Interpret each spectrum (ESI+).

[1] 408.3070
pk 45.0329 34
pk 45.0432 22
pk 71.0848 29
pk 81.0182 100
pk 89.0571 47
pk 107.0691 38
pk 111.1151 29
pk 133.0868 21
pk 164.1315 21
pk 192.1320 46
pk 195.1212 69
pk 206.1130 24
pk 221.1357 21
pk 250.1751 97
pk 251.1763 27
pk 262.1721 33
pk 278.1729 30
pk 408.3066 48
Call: Low-mass fragments fit 107.0691 C4H11O3+, 71.0848 C5H11+, 45.0329 C2H5O+.

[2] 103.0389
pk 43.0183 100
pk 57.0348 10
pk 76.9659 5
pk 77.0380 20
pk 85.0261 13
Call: Ion formula probably C4H7O3+. This spectrum alone may not be enough to confirm it. (p = 0.81).
Candidates for C4H6O3 [M+H]+, with the chance of each: Acetoacetic acid, CC(=O)CC(=O)O 0.46; other 0.54
Fragment ions: 43.0183 C2H3O+ loss of C2H4O2

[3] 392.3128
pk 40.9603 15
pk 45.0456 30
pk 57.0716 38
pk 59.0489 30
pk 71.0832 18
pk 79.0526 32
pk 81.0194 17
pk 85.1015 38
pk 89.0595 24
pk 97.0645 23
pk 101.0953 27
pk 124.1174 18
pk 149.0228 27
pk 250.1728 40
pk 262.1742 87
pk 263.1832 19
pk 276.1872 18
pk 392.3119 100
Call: Low-mass fragments fit 89.0595 C4H9O2+, 85.1015 C6H13+, 59.0489 C3H7O+. Commonly read as 89.0595 (polyethylene glycol unit), though other structures fit.

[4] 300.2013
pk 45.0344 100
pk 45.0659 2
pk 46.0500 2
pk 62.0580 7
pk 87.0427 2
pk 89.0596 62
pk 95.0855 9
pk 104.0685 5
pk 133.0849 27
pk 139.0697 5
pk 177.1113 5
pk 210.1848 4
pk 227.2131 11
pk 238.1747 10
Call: [M+NH4]+ of C12H26O7, probably Hexaethylene glycol, OCCOCCOCCOCCOCCOCCO. (p = 0.89).
Candidates for C12H26O7 [M+NH4]+, with the chance of each: Hexaethylene glycol, OCCOCCOCCOCCOCCOCCO 0.89; other 0.11
Fragment ions: 45.0344 C2H5O+; 89.0596 C4H9O2+ (*CCOCCO); 95.0855 C7H11+; 133.0849 C6H13O3+ (*CCOCCOCCO)

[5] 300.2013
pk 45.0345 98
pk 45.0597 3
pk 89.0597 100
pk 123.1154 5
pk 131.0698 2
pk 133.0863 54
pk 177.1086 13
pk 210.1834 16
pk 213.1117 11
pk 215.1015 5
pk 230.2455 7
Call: [M+NH4]+ of C12H26O7, probably Hexaethylene glycol, OCCOCCOCCOCCOCCOCCO. (p = 0.90).
Candidates for C12H26O7 [M+NH4]+, with the chance of each: Hexaethylene glycol, OCCOCCOCCOCCOCCOCCO 0.90; other 0.10
Fragment ions: 45.0345 C2H5O+; 89.0597 C4H9O2+ (*CCOCCO); 133.0863 C6H13O3+ (*CCOCCOCCO)

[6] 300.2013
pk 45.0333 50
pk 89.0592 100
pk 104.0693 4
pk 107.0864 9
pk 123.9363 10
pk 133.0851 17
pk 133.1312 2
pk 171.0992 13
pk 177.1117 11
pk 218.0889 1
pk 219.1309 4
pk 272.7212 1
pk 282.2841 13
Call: [M+NH4]+ of C12H26O7, probably Hexaethylene glycol, OCCOCCOCCOCCOCCOCCO. (p = 0.88).
Candidates for C12H26O7 [M+NH4]+, with the chance of each: Hexaethylene glycol, OCCOCCOCCOCCOCCOCCO 0.88; other 0.12
Fragment ions: 45.0333 C2H5O+; 89.0592 C4H9O2+ (*CCOCCO); 107.0864 C8H11+; 133.0851 C6H13O3+ (*CCOCCOCCO)

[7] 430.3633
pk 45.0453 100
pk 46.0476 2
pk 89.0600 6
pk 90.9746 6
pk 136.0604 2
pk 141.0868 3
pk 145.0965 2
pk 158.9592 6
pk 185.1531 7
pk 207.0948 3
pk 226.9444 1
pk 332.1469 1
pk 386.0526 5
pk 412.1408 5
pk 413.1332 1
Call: Low-mass fragments fit 89.0600 C4H9O2+. Formula candidates: C23H48N3O4+, score 0.29.

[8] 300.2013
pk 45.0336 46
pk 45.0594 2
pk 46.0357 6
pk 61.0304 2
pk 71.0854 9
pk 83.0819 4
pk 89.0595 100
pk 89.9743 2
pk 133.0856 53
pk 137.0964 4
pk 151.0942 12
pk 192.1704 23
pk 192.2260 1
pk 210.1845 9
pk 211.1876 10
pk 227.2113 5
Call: [M+NH4]+ of C12H26O7, probably Hexaethylene glycol, OCCOCCOCCOCCOCCOCCO. (p = 0.87).
Candidates for C12H26O7 [M+NH4]+, with the chance of each: Hexaethylene glycol, OCCOCCOCCOCCOCCOCCO 0.87; other 0.13
Fragment ions: 45.0336 C2H5O+; 71.0854 C5H11+; 89.0595 C4H9O2+ (*CCOCCO); 133.0856 C6H13O3+ (*CCOCCOCCO); 137.0964 C9H13O+

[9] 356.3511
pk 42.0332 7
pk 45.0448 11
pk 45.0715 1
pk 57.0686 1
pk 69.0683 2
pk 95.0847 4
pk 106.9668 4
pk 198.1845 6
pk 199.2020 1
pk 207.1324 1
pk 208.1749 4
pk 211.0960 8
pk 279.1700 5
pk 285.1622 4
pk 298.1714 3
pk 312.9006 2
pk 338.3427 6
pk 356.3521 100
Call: Ion formula probably C22H46NO2+.

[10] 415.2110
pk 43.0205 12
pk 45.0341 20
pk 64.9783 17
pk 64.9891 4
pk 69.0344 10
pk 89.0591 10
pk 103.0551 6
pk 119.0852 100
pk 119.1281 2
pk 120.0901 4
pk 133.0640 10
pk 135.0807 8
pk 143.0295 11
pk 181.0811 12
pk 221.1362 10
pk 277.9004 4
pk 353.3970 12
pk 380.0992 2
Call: Ion C24H31O6+, likely [M+H]+ of C24H30O6; structure open. (p = 0.72).
Candidates for C24H30O6 [M+H]+, with the chance of each: Austinoneol, C=C1C2(C)CC3=C(C)C4(C=CC(=O)OC4(C)C)CCC3(C)C1(C(=O)OC)C(=O)C2O 0.14; CCc1ccc(C2OC3COC(c4ccc(CC)cc4)OC3C(C(O)CO)O2)cc1 0.07; Dimethyldibenzylidene sorbitol, Cc1ccc(C2OC3COC(c4ccc(C)c(C)c4)OC3C(C(O)CO)O2)cc1C 0.03; other 0.76
Fragment ions: 45.0341 C2H5O+; 69.0344 C4H5O+; 103.0551 C8H7+; 119.0852 C9H11+; 133.0640 C9H9O+; 135.0807 C9H11O+

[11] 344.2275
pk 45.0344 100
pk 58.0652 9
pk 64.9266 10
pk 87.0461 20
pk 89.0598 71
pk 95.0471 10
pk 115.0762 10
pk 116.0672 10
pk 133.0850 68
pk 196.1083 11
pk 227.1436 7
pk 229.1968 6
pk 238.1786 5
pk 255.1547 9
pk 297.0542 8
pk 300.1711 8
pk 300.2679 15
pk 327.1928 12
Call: [M+NH4]+ of C14H30O8: heptaethylene glycol, OCCOCCOCCOCCOCCOCCOCCO. Likely class: Organooxygen compounds. This scan alone may not settle the call. (p = 0.91).
Candidates for C14H30O8 [M+NH4]+, with the chance of each: heptaethylene glycol, OCCOCCOCCOCCOCCOCCOCCO 0.91; other 0.09
Fragment ions: 45.0344 C2H5O+; 89.0598 C4H9O2+ (*CCOCCO); 115.0762 C6H11O2+; 133.0850 C6H13O3+ (*CCOCCOCCO); 196.1083 C11H16O3+•

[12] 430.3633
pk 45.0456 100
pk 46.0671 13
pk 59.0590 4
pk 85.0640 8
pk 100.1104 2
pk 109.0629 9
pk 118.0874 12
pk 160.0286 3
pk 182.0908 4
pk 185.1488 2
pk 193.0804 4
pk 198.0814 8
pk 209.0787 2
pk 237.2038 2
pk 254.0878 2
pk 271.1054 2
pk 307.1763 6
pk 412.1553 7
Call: Formula candidates: C23H48N3O4+, score 0.08.

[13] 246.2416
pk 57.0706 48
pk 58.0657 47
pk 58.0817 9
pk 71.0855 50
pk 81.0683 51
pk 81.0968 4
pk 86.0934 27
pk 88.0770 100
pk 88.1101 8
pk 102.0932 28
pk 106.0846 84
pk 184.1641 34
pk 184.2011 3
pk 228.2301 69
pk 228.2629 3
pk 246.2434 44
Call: Composition C14H32NO2+; not identified further. This scan alone may not settle the call.

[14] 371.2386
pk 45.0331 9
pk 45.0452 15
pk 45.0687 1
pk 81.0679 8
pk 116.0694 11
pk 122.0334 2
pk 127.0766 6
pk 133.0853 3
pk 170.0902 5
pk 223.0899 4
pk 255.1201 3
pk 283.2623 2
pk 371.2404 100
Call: Low-mass fragments fit 116.0694 C5H10NO2+, 45.0331 C2H5O+.

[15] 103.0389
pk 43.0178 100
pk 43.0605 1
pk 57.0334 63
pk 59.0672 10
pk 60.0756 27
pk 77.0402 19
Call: Ion C4H7O3+, likely [M+H]+ of C4H6O3; structure open. (p = 0.77).
Candidates for C4H6O3 [M+H]+, with the chance of each: 2-Oxobutyric acid, CCC(=O)C(=O)O 0.11; Succinic acid semialdehyde, O=CCCC(=O)O 0.05; 3-(hydroxymethyl)-3-methyloxiran-2-one, CC1(CO)OC1=O 0.04; Acetoacetic acid, CC(=O)CC(=O)O 0.04; other 0.76
Fragment ions: 43.0178 C2H3O+ loss of C2H4O2; 57.0334 C3H5O+ loss of CH2O2

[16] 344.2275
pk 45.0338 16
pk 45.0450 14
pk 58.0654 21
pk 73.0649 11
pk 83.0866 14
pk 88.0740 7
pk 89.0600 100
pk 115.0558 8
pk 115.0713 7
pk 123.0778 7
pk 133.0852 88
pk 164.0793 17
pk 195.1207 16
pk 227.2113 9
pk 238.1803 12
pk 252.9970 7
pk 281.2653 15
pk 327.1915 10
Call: Ion formula probably C14H34NO8+. Likely class: Organooxygen compounds. (p = 0.90).
Fragment ions: 45.0338 C2H5O+; 73.0649 C4H9O+; 89.0600 C4H9O2+; 133.0852 C6H13O3+

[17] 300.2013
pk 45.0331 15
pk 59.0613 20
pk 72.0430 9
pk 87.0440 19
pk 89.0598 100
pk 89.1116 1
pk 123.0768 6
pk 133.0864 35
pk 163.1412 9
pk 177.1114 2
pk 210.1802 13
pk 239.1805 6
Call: [M+NH4]+ of C12H26O7, probably Hexaethylene glycol, OCCOCCOCCOCCOCCOCCO. Likely class: Organooxygen compounds. (p = 0.85).
Candidates for C12H26O7 [M+NH4]+, with the chance of each: Hexaethylene glycol, OCCOCCOCCOCCOCCOCCO 0.85; other 0.15
Fragment ions: 45.0331 C2H5O+; 87.0440 C4H7O2+; 89.0598 C4H9O2+ (*CCOCCO); 133.0864 C6H13O3+ (*CCOCCOCCO)

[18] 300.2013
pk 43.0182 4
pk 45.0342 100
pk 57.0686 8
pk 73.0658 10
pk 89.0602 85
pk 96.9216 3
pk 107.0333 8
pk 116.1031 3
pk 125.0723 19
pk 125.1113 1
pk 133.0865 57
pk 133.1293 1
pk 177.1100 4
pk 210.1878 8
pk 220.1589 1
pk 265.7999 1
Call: [M+NH4]+ of C12H26O7, probably Hexaethylene glycol, OCCOCCOCCOCCOCCOCCO. (p = 0.89).
Candidates for C12H26O7 [M+NH4]+, with the chance of each: Hexaethylene glycol, OCCOCCOCCOCCOCCOCCO 0.89; other 0.11
Fragment ions: 43.0182 C2H3O+; 45.0342 C2H5O+; 89.0602 C4H9O2+ (*CCOCCO); 107.0333 C3H7O4+; 133.0865 C6H13O3+ (*CCOCCOCCO)

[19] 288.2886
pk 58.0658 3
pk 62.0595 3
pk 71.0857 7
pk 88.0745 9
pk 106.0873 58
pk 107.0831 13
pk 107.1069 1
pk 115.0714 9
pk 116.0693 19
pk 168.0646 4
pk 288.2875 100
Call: Composition C17H38NO2+; not identified further. This scan alone may not settle the call.

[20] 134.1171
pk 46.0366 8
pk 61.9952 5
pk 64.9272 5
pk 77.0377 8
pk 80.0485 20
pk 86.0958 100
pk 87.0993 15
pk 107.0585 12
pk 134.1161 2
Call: Ion formula probably C6H16NO2+. This spectrum alone may not be enough to confirm it. (p = 0.84).
Fragment ions: 86.0958 C5H12N+ loss of CH4O2; 134.1161 precursor

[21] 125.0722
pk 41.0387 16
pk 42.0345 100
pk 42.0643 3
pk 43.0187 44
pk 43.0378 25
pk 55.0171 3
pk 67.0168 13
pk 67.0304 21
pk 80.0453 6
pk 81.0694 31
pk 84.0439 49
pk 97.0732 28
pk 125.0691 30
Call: Low-mass fragments fit 84.0439 C4H6NO+, 81.0694 C6H9+, 43.0187 C2H3O+, 42.0345 C2H4N+, 41.0387 C3H5+. Commonly read as 84.0439 (glutamate or glutamine fragment), though other structures fit.

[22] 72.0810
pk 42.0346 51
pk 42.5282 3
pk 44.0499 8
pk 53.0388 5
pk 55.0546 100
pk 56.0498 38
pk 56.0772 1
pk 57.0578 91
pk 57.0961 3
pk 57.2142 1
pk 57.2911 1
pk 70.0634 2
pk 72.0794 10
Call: Ion C4H10N+, likely [M+H]+ of C4H9N; structure open. (p = 0.97).
Fragment ions: 42.0346 C2H4N+ loss of C2H6; 44.0499 C2H6N+ loss of C2H4; 55.0546 C4H7+ loss of NH3; 56.0498 C3H6N+ loss of CH4

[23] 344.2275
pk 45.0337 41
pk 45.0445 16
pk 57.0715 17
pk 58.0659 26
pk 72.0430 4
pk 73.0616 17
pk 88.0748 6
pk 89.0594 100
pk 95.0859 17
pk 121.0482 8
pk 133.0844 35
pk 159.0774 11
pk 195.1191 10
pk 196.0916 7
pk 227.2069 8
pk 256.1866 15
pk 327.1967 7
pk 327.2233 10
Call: Ion formula probably C14H34NO8+. (p = 0.90).
Fragment ions: 45.0337 C2H5O+; 89.0594 C4H9O2+; 95.0859 C7H11+; 121.0482 C4H9O4+

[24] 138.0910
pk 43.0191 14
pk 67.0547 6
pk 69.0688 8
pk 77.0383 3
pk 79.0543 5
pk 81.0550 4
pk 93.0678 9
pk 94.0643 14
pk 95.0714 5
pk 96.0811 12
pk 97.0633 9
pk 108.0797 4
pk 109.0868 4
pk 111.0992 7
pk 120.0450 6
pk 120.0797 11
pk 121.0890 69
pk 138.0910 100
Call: Ion C8H12NO+, likely [M+H]+ of C8H11NO; structure open. (p = 0.72).
Candidates, with the chance of each: 2,4,6-Trimethylpyridine 1-oxide, Cc1cc(C)[n+]([O-])c(C)c1 as [M+H]+ 0.25; 1-hydroxy-2,4,5-trimethylpyridin-1-ium, Cc1cc(C)[n+](O)cc1C as [M]+ 0.13; 1-hydroxy-2,3,6-trimethylpyridin-1-ium, Cc1ccc(C)[n+](O)c1C as [M]+ 0.09; 1-hydroxy-2,3,4-trimethylpyridin-1-ium, Cc1cc[n+](O)c(C)c1C as [M]+ 0.07; 2,3,5-trimethyl-1-oxidopyridin-1-ium, Cc1cc(C)c(C)[n+]([O-])c1 as [M+H]+ 0.04; other 0.42
Fragment ions: 67.0547 C5H7+ loss of C3H5NO; 69.0688 C5H9+ loss of C3H3NO; 79.0543 C6H7+ loss of C2H5NO; 94.0643 C6H8N+ loss of C2H4O; 96.0811 C6H10N+ loss of C2H2O; 108.0797 C7H10N+ loss of CH2O; 120.0797 C8H10N+ loss of H2O; 121.0890 C8H11N+•; 138.0910 precursor

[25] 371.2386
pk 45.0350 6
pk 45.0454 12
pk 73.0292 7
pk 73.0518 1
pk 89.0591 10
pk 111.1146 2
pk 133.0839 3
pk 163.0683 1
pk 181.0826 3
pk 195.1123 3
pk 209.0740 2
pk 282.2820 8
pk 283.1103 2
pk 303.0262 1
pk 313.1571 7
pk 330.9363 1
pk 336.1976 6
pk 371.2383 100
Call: Low-mass fragments fit 89.0591 C4H9O2+, 73.0292 C3H5O2+. Commonly read as 89.0591 (polyethylene glycol unit), though other structures fit.

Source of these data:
Source: Homo sapiens
Mass spectrometer: 6545 Q-TOF LC/MS
Project: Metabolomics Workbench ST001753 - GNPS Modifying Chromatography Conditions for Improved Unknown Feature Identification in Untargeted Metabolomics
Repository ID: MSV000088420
